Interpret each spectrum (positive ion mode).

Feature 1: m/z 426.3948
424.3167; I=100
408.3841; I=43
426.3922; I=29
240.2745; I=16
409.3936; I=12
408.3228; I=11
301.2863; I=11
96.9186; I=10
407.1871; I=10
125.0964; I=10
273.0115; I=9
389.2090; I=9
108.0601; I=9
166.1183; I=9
Ion formula probably C26H52NO3+. Some main peaks are unassigned, so the spectrum may be mixed. RT 5.6 min.

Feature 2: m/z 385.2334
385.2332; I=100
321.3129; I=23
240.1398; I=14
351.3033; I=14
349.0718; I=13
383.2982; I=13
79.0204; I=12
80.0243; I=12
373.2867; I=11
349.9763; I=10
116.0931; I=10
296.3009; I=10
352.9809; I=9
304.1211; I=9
The ion is C22H34NaO4+. This ion alone may not settle the call. RT 5.6 min.

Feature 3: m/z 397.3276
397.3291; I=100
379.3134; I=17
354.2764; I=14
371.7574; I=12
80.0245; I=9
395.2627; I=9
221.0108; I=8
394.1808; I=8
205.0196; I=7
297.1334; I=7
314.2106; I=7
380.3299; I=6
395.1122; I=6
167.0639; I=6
Ion formula probably C22H46NaO4+. This ion alone may not settle the call. RT 5.7 min.

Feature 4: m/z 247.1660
124.0856; I=100 [C6H10N3+]
221.1488; I=29 [C10H17N6+]
212.1419; I=15
247.1661; I=12 [precursor]
125.0922; I=10
194.1332; I=7
189.1209; I=6
203.1489; I=6
124.0600; I=6
204.1402; I=6
165.1116; I=6 [C8H13N4+]
191.1192; I=5
114.9544; I=5
176.1248; I=5
Ion formula probably C12H19N6+. A better scan would help confirm this. RT 5.7 min.

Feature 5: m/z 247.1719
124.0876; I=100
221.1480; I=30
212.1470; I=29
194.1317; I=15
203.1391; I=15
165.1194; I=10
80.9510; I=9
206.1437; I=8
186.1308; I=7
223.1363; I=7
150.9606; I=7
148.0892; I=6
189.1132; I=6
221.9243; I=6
Ion formula probably C16H23O2+. A better scan would help confirm this. RT 5.7 min.

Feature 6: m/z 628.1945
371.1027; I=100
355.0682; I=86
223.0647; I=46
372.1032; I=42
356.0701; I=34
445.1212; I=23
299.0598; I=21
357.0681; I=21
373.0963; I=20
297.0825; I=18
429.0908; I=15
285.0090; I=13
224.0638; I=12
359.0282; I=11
Reads as siloxane background ion. RT 5.8 min.

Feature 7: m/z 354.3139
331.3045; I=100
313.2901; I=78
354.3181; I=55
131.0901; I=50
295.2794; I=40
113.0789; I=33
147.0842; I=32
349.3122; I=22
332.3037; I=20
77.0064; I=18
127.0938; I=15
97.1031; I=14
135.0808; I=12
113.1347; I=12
No formula scored well. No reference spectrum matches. RT 5.9 min.

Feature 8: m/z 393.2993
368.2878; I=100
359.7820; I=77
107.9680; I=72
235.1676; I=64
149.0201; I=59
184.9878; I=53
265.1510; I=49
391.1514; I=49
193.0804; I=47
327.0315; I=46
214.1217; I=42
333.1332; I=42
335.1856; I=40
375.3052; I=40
Ion formula probably C22H42NaO4+. A better scan would help confirm this. RT 5.9 min.

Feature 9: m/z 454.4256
436.4148; I=100 [C28H54NO2+]
454.4267; I=49 [precursor]
166.1229; I=44 [C10H16NO+]
437.4206; I=39
184.1318; I=33 [C10H18NO2+]
270.3164; I=33 [C18H40N+]
408.4200; I=17 [C27H54NO+]
138.1291; I=11
413.2655; I=9
438.4221; I=9
223.1146; I=7
271.3215; I=6
85.1005; I=5 [C6H13+]
121.1027; I=5
Tentatively 10-(octadecylamino)-10-oxodecanoic acid, CCCCCCCCCCCCCCCCCCNC(=O)CCCCCCCCC(=O)O or a related isomer (C28H55NO3, [M+H]+). Likely class: Fatty Acyls. RT 5.9 min.
Chance of each structure for C28H55NO3 [M+H]+: 10-(octadecylamino)-10-oxodecanoic acid, CCCCCCCCCCCCCCCCCCNC(=O)CCCCCCCCC(=O)O: 0.64; other: 0.36

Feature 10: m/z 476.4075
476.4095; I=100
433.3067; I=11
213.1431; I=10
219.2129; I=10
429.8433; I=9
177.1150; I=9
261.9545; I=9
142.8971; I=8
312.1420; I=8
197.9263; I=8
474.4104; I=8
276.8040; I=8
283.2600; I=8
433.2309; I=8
The ion is C28H55NNaO3+. This ion alone may not settle the call. RT 5.9 min.

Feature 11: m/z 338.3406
338.3409; I=100 [precursor]
321.3130; I=14 [C22H41O+]
303.3025; I=10 [C22H39+]
322.3217; I=8
125.0966; I=8 [C8H13O+]
121.1018; I=7 [C9H13+]
111.0812; I=7 [C7H11O+]
111.1210; I=5
109.0992; I=5 [C8H13+]
123.1172; I=5 [C9H15+]
135.1165; I=5 [C10H15+]
240.2343; I=5
153.1619; I=4 [C11H21+]
163.1507; I=4
A weak lead: FA 22:1 amide, C22H43NO, [M+H]+. RT 5.9 min.

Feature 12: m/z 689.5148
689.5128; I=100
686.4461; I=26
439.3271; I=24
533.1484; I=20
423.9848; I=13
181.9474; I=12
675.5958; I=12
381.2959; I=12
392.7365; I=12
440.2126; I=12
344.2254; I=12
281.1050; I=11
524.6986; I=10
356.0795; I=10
Ion formula probably C36H74NaO10+. This ion alone may not settle the call. RT 6.0 min.

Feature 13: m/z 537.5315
282.2789; I=100 [C18H36NO+]
537.5381; I=100 [precursor]
299.3048; I=89 [C18H39N2O+]
283.2824; I=28
281.2921; I=23 [C18H37N2+]
489.8112; I=10
520.5359; I=9
284.2782; I=8
256.2626; I=8 [C16H34NO+]
288.8511; I=7
214.0078; I=7
411.7122; I=7
283.2061; I=7
300.3015; I=7
Tentatively N-[2-(hexadecanoylamino)ethyl]hexadecanamide, CCCCCCCCCCCCCCCC(=O)NCCNC(=O)CCCCCCCCCCCCCCC or a related isomer (C34H68N2O2, [M+H]+). Likely class: Fatty Acyls. A better scan would help confirm this. RT 6.0 min.
Chance of each structure for C34H68N2O2 [M+H]+: N-[2-(hexadecanoylamino)ethyl]hexadecanamide, CCCCCCCCCCCCCCCC(=O)NCCNC(=O)CCCCCCCCCCCCCCC: 0.63; other: 0.37

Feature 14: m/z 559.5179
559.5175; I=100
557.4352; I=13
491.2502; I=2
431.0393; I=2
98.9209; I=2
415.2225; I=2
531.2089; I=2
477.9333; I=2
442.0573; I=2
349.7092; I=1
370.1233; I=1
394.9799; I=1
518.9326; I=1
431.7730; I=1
The ion is C34H68N2NaO2+. This ion alone may not settle the call. RT 6.1 min.

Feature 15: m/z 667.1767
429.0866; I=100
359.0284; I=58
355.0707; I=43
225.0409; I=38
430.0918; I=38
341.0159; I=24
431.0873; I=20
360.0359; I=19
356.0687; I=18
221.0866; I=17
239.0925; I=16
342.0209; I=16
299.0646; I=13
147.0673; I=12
Reads as siloxane background ion. RT 6.1 min.

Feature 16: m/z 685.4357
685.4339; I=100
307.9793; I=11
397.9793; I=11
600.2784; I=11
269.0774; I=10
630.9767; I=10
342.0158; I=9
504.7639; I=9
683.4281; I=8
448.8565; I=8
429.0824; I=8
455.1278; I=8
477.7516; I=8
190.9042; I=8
The ion is C42H63NaO4P+. This ion alone may not settle the call. RT 6.3 min.

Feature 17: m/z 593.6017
310.3090; I=100 [C20H40NO+]
593.5979; I=51 [precursor]
327.3356; I=44 [C20H43N2O+]
309.3225; I=22 [C20H41N2+]
328.3383; I=15
288.0932; I=12
278.8052; I=10
82.9461; I=10
574.4141; I=10
258.8211; I=10
282.2927; I=10
590.5038; I=10
367.0616; I=10
534.9742; I=9
Ion C38H77N2O2+, likely [M+H]+ of C38H76N2O2; structure open. A better scan would help confirm this. RT 6.3 min.
Chance of each structure for C38H76N2O2 [M+H]+: CCCCCCCCCCCCCCCCCC(=O)NCCNC(=O)CCCCCCCCCCCCCCCCC: 0.31; CC(C)CCCCCCCCCCCCCCC(=O)NCCNC(=O)CCCCCCCCCCCCCCC(C)C: 0.08; other: 0.61

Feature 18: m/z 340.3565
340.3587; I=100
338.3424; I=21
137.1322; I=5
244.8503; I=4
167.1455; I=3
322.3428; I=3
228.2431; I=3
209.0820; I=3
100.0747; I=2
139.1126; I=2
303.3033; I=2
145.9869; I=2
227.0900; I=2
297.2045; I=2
Ion formula probably C22H46NO+. RT 6.3 min.

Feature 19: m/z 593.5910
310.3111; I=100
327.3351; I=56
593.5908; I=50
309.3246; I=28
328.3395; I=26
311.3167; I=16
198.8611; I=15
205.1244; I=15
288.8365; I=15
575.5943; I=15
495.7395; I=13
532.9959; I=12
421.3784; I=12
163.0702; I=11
Ion formula probably C38H77N2O2+. A better scan would help confirm this. RT 6.3 min.

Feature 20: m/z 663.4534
663.4543; I=100 [precursor]
607.3895; I=49 [C38H56O4P+]
551.3183; I=31
495.2636; I=26 [C30H40O4P+]
608.3954; I=25
552.3326; I=22
496.2706; I=22
327.0742; I=9 [C18H16O4P+]
609.3896; I=8
311.2934; I=6
607.3058; I=6
497.2622; I=5
553.3291; I=5
439.2285; I=5
[M+H]+ of C42H63O4P, probably Tris(2,4-di-tert-butylphenyl)phosphate, CC(C)(C)c1ccc(OP(=O)(Oc2ccc(C(C)(C)C)cc2C(C)(C)C)Oc2ccc(C(C)(C)C)cc2C(C)(C)C)c(C(C)(C)C)c1. Likely class: Organic phosphoric acids and derivatives. RT 6.4 min.
Chance of each structure for C42H63O4P [M+H]+: Tris(2,4-di-tert-butylphenyl)phosphate, CC(C)(C)c1ccc(OP(=O)(Oc2ccc(C(C)(C)C)cc2C(C)(C)C)Oc2ccc(C(C)(C)C)cc2C(C)(C)C)c(C(C)(C)C)c1: 0.82; other: 0.18

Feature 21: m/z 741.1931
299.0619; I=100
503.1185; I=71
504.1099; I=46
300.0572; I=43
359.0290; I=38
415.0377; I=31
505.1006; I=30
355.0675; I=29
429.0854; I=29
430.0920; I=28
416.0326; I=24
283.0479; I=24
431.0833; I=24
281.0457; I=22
Reads as siloxane background ion. A better scan would help confirm this. RT 6.5 min.

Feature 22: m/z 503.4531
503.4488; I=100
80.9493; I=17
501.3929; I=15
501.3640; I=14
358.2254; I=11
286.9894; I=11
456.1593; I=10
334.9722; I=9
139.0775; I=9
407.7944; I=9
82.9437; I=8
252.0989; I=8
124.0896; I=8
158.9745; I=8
The ion is C30H60N2NaO2+. This ion alone may not settle the call. RT 6.5 min.

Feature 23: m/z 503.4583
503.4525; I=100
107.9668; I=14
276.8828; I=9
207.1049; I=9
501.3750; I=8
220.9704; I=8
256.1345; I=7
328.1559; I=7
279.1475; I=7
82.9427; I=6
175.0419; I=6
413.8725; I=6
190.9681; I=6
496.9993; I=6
Ion formula probably C30H60N2NaO2+. This ion alone may not settle the call. RT 6.5 min.

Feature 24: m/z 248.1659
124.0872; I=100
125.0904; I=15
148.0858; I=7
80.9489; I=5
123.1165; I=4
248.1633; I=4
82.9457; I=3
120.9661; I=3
Formula candidates: C15H22NO2+ 0.32. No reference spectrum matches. RT 6.7 min.

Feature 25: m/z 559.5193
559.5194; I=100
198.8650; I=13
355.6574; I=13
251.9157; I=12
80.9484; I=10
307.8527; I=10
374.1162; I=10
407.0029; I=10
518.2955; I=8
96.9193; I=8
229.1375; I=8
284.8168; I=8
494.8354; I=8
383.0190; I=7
The ion is C34H68N2NaO2+. This ion alone may not settle the call. RT 6.7 min.

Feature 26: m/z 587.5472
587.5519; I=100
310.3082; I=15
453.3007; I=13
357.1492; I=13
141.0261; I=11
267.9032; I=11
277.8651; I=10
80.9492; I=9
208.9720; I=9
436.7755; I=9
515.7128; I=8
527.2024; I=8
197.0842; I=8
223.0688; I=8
The ion is C36H72N2NaO2+. This ion alone may not settle the call. RT 6.8 min.

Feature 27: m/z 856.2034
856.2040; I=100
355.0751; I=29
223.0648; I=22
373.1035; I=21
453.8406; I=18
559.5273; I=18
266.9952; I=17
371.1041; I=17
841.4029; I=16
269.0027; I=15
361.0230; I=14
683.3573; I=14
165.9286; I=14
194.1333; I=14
Ion formula probably C42H40NaO18+. What was isolated is the M+1 isotope of that ion. RT 6.8 min.

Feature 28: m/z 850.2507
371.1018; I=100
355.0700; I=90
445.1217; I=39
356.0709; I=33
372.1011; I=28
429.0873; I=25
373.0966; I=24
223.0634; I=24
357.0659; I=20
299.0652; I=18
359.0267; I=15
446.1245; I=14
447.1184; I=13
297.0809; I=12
Reads as siloxane background ion. RT 6.8 min.

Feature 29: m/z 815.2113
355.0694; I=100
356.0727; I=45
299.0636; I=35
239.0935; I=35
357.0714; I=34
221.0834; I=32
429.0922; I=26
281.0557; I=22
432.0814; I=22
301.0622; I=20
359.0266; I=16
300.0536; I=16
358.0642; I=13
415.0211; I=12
Reads as siloxane background ion. A better scan would help confirm this. RT 6.8 min.

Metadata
Acquired on: maXis
Run type: blank
Dataset: DrugMetabolism
